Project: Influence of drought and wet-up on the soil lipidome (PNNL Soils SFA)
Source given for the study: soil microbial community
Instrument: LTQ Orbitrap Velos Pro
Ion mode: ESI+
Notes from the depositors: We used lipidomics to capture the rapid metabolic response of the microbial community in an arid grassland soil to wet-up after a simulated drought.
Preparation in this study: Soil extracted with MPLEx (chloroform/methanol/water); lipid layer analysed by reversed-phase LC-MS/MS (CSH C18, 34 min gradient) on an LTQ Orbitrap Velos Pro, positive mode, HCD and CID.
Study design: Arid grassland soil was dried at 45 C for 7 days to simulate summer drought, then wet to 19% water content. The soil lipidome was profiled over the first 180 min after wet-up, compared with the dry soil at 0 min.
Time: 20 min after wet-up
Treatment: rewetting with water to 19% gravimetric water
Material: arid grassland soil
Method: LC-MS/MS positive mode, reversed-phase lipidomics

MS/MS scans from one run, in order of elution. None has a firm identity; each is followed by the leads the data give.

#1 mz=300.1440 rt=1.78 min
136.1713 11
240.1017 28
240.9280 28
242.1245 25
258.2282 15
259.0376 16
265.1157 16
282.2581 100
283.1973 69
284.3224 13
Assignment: No formula scored well. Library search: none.

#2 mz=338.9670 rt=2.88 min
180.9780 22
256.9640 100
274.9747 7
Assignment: No formula scored well. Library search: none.

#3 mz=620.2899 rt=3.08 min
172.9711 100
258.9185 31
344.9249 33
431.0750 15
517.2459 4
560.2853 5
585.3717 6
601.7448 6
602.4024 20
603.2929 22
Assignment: Ion formula probably C28H46NO14+. A better scan would help confirm this.
